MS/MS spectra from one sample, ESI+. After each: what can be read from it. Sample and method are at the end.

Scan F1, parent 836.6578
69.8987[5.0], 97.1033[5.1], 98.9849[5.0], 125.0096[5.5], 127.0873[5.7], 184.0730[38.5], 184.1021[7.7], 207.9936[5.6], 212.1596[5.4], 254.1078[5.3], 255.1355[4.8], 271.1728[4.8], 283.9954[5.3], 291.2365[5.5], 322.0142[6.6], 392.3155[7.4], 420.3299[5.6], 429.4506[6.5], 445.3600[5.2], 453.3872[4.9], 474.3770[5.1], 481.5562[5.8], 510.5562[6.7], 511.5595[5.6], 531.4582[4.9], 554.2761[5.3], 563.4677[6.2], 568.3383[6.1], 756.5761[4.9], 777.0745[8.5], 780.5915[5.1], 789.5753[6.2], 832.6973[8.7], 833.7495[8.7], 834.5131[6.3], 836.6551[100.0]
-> Ion formula probably C49H91NO7P+. This scan alone may not settle the call. tR 739 s.

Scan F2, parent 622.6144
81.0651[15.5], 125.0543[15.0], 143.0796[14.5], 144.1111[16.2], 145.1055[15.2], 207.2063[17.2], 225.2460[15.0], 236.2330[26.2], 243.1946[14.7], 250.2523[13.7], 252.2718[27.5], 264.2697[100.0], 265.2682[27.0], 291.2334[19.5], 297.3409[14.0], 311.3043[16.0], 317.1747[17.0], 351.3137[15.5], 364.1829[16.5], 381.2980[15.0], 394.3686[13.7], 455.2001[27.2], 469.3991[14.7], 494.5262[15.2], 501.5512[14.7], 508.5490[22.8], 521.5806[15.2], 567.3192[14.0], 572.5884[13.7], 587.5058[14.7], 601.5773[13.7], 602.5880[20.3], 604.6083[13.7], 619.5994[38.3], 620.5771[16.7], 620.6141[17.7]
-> Ion formula probably C40H80NO3+. Much of the strong signal is not assigned to this ion. tR 751 s.

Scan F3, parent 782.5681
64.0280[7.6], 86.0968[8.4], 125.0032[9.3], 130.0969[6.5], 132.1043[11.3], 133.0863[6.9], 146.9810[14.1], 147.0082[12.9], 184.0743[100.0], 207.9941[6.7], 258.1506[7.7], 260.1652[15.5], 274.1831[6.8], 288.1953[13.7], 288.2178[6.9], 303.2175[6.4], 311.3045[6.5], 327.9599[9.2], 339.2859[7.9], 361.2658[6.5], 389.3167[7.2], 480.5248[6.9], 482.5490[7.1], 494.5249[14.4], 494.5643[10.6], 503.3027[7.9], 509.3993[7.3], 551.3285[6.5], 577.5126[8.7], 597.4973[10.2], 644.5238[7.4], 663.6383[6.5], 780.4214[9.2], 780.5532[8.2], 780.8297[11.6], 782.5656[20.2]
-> Probably PC 36:4, C44H80NO8P, as [M+H]+. tR 749 s.
Peak assignments: 782.5656 = C44H81NO8P+ precursor; 644.5238 = C40H70NO5+; 597.4973 = C36H70O4P+; 494.5643 = C34H72N+; 389.3167 = C22H46O3P+; 303.2175 = C16H31O5+; 288.2178 = C15H30NO4+; 288.1953 = C18H26NO2+; 260.1652 = C16H22NO2+; 86.0968 = C5H12N+

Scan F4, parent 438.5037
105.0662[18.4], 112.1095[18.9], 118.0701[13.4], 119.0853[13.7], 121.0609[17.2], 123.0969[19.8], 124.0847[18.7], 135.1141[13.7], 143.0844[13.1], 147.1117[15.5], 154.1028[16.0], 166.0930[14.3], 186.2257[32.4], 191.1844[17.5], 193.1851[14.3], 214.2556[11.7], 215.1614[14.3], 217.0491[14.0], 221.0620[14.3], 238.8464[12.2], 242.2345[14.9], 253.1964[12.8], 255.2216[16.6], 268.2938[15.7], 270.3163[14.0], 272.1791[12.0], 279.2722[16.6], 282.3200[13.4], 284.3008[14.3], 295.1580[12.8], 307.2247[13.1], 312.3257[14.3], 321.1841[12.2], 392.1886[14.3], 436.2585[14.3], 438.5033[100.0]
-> Ion formula probably C30H64N+. This scan alone may not settle the call. Much of the strong signal is not assigned to this ion. tR 779 s.

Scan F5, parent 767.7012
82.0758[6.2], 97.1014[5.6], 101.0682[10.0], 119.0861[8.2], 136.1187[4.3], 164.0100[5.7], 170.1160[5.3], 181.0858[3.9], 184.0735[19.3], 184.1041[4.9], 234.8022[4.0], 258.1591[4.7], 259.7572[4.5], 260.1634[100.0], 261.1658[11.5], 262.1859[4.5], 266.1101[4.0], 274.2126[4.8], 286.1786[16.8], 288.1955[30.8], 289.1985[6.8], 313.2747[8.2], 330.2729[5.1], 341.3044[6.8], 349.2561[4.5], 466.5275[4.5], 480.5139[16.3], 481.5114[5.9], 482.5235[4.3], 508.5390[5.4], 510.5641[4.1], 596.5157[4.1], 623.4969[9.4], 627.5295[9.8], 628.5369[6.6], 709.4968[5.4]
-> Low-mass fragments fit 119.0861 C9H11+, 97.1014 C7H13+. tR 756 s.

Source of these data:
Study organism: Pseudomonas aeruginosa group
MS platform: maXis
Setting: pH 8.5
Health: cystic fibrosis
Material: sputum culture in artificial CF medium
Project: WinCF pH Experiments
